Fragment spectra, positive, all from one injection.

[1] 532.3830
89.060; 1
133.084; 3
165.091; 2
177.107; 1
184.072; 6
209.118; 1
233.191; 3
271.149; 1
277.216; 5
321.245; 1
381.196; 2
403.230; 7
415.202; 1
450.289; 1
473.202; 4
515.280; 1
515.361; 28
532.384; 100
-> The ion is C28H54NO8+. Observed at 1.2 min.

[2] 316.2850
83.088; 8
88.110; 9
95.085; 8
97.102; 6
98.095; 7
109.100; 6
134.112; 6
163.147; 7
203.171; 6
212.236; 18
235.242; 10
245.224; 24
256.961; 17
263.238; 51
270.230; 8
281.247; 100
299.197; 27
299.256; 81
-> Best ion formula, uncertain: C18H38NO3+. This scan alone may not settle the call. Observed at 1.2 min.
Peak assignments: 281.247 C18H33O2+ loss of H2O + NH3; 263.238 C18H31O+ loss of 2 H2O + NH3; 235.242 C17H31+ loss of CH7NO3; 212.236 C14H30N+; 109.100 C8H13+; 97.102 C7H13+; 95.085 C7H11+
Possible structures for C18H37NO3 [M+H]+ (probability): 0.40 N,N-bis(2-hydroxyethyl)tetradecanamide, CCCCCCCCCCCCCC(=O)N(CCO)CCO; 0.60 not listed

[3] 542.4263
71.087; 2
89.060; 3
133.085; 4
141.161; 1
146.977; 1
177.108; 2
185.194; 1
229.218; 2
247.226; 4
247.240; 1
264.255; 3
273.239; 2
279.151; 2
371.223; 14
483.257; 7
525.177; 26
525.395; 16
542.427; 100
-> Best ion formula, uncertain: C27H60NO9+. This scan alone may not settle the call. Observed at 1.3 min.

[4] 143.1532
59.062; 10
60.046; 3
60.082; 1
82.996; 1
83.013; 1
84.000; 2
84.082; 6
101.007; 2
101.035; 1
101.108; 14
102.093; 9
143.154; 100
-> No confident formula. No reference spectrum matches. Observed at 1.3 min.

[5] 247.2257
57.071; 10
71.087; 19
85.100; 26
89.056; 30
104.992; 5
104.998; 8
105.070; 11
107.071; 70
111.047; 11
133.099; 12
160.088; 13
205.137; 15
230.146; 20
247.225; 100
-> By mass alone: 107.071 C4H11O3+. No confident formula. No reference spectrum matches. Observed at 1.3 min.

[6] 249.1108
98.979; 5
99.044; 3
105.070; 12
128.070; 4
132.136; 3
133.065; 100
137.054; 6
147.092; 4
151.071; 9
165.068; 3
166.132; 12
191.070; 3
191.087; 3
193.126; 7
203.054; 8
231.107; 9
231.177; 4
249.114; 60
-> By mass alone: 105.070 C8H9+. Formula candidates: C14H17O4+, score 0.18. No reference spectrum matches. Observed at 1.3 min.

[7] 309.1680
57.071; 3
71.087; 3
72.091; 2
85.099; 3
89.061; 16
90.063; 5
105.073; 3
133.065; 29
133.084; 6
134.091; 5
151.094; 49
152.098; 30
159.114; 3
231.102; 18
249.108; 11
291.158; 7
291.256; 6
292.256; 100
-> Best ion formula, uncertain: C17H25O5+. The call may need more than this one scan. Some main peaks are unassigned, so the spectrum may be mixed. Observed at 1.3 min.

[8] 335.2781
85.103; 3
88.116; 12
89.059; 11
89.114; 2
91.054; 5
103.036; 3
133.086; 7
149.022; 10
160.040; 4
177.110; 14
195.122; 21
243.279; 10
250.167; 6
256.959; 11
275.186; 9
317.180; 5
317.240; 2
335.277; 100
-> Best ion formula, uncertain: C18H39O5+. Observed at 1.3 min.

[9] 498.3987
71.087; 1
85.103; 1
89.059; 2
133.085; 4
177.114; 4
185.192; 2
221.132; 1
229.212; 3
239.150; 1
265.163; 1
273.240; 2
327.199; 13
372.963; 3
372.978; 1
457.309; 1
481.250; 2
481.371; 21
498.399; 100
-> Best ion formula, uncertain: C25H56NO8+. This scan alone may not settle the call. Observed at 1.3 min.

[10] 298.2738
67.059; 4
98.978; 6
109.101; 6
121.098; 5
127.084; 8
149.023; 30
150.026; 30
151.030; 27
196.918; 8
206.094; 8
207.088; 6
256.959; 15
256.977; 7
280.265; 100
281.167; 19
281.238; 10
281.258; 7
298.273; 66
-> The ion is C18H36NO2+. This scan alone may not settle the call. Observed at 1.3 min.

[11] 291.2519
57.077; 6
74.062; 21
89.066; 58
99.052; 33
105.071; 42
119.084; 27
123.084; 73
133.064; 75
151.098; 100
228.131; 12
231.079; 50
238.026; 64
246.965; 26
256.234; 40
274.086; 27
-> Best ion formula, uncertain: C16H35O4+. This scan alone may not settle the call. Observed at 1.4 min.

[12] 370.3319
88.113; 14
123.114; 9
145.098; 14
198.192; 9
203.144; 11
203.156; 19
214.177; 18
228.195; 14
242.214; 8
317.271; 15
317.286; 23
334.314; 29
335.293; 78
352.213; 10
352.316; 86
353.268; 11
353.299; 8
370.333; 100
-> Best ion formula, uncertain: C22H44NO3+. This scan alone may not settle the call. Observed at 1.4 min.

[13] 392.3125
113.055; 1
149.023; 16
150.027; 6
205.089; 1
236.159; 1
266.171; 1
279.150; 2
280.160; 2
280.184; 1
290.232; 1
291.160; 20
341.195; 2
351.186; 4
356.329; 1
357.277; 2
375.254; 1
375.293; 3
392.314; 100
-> The ion is C22H43NNaO3+. Another ion of the same compound would help confirm this. Observed at 1.4 min.

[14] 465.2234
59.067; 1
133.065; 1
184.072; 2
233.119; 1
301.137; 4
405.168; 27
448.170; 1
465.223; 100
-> Best ion formula, uncertain: C26H34NaO6+. Another ion of the same compound would help confirm this. Observed at 1.4 min.
Peak assignments: 465.223 C26H34NaO6+ (precursor); 405.168 C23H26NaO5+ loss of C3H8O; 133.065 C9H9O+

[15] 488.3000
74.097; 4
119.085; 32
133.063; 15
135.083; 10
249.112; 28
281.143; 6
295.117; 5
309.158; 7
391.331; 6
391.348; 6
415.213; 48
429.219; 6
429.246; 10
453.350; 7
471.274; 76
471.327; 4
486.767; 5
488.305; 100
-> Losses from the precursor: NH3 to 471.274. By mass alone: 119.085 C9H11+, 74.097 C4H12N+. No confident formula. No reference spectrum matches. Observed at 1.4 min.

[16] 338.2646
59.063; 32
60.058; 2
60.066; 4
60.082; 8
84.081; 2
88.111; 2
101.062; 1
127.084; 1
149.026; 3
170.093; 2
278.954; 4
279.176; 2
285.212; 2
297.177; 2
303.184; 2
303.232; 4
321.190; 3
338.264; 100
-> By mass alone: 88.111 C5H14N+, 84.081 C5H10N+. No confident formula. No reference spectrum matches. Observed at 1.4 min.

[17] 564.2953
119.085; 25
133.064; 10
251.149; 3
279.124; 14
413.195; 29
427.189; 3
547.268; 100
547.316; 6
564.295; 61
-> Best ion formula, uncertain: C33H42NO7+. Observed at 1.4 min.
Peak assignments: 564.295 C33H42NO7+ (precursor); 547.268 C33H39O7+ loss of NH3; 413.195 C24H29O6+; 279.124 C15H19O5+; 119.085 C9H11+

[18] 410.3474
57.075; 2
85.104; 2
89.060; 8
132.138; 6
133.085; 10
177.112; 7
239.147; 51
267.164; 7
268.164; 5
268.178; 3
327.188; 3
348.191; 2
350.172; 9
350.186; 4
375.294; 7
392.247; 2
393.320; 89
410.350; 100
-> Likely formula C21H44O6 ([M+NH4]+, ion C21H48NO6+). This scan alone may not settle the call. Observed at 1.4 min.
Peak assignments: 410.350 C21H48NO6+ (precursor); 393.320 C21H45O6+ loss of NH3
Possible structures for C21H44O6 [M+NH4]+ (probability): 0.42 2-[2-[2-[2-(2-undecoxyethoxy)ethoxy]ethoxy]ethoxy]ethanol, CCCCCCCCCCCOCCOCCOCCOCCOCCO; 0.03 CCCCCCCC(C)CCOCCOCCOCCOCCOCCO; 0.03 CC(C)CCCCCCCCOCCOCCOCCOCCOCCO; 0.52 not listed

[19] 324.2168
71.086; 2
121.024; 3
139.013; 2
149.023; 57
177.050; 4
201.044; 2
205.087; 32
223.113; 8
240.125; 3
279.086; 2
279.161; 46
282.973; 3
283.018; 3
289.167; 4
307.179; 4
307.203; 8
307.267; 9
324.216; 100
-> The ion is C18H30NO4+. This scan alone may not settle the call. Observed at 1.6 min.

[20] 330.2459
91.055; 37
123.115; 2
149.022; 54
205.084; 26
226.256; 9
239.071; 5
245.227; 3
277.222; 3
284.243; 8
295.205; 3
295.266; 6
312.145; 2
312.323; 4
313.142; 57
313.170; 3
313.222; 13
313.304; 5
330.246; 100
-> Losses from the precursor: NH3 to 313.222, CH2O2 to 284.243. By mass alone: 91.055 C7H7+. Possible markers: 91.055 (benzyl or tropylium). No confident formula. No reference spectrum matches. Observed at 1.6 min.

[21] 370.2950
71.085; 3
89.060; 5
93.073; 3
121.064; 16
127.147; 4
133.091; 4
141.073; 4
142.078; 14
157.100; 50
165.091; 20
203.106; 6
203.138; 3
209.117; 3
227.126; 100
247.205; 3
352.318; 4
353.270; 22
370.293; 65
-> Likely formula C21H36O4 ([M+NH4]+, ion C21H40NO4+). Observed at 1.6 min.
Peak assignments: 370.293 C21H40NO4+ (precursor); 353.270 C21H37O4+ loss of NH3; 203.106 C13H15O2+; 165.091 C10H13O2+; 157.100 C12H13+; 142.078 C11H10+•; 121.064 C8H9O+
Possible structures for C21H36O4 [M+NH4]+ (probability): 0.38 CCCCCCC(C)(C)c1ccc(OCCOCCOCCO)cc1; 0.62 not listed

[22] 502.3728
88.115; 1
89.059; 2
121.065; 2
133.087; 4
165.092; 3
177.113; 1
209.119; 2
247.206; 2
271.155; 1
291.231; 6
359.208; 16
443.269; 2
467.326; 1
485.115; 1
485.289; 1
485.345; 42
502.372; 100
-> Likely formula C27H48O7 ([M+NH4]+, ion C27H52NO7+). Likely class: Benzene and substituted derivatives. Observed at 1.6 min.
Peak assignments: 502.372 C27H52NO7+ (precursor); 485.345 C27H49O7+ loss of NH3; 359.208 C18H31O7+; 247.206 C17H27O+; 121.065 C8H9O+
Possible structures for C27H48O7 [M+NH4]+ (probability): 0.13 CCCCCCC(C)(C)c1ccc(OCCOCCOCCOCCOCCOCCO)cc1; 0.12 CCCCCCCCCc1ccc(OCCOCCOCCOCCOCCOCCO)cc1; 0.75 not listed

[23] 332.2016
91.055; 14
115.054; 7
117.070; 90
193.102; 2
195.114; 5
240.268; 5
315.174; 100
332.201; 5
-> Best ion formula, uncertain: C23H26NO+. Observed at 1.6 min.
Peak assignments: 332.201 C23H26NO+ (precursor); 315.174 C23H23O+ loss of NH3; 117.070 C9H9+; 115.054 C9H7+; 91.055 C7H7+

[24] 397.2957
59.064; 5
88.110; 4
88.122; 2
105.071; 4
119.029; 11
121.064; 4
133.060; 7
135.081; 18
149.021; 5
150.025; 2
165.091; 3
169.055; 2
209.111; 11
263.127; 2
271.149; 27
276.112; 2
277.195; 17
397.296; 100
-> By mass alone: 135.081 C9H11O+, 105.071 C8H9+. No confident formula. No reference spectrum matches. Observed at 1.6 min.

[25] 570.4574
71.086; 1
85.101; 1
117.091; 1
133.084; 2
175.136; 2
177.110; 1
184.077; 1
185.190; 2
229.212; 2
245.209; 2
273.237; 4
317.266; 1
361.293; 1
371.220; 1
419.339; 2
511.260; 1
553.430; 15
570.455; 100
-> Best ion formula, uncertain: C29H64NO9+. The call may need more than this one scan. Observed at 1.6 min.
Peak assignments: 570.455 C29H64NO9+ (precursor); 553.430 C29H61O9+ loss of NH3; 185.190 C12H25O+; 175.136 C12H17N+•; 117.091 C6H13O2+; 85.101 C6H13+; 71.086 C5H11+
Possible structures for C29H60O9 [M+NH4]+ (probability): 0.14 CCCCCCCCCCCCCOCCOCCOCCOCCOCCOCCOCCOCCO; 0.86 not listed

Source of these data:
Source: Homo sapiens
Medium: delipidated serum DMEM
Method: positive mode QTOF lipidomics
Treatment: oleic acid 200 uM
Strain: HuH-7 Lok
Genotype: GCKR P446L overexpression
Time: 24 h
Material: cultured hepatoma cells
Study: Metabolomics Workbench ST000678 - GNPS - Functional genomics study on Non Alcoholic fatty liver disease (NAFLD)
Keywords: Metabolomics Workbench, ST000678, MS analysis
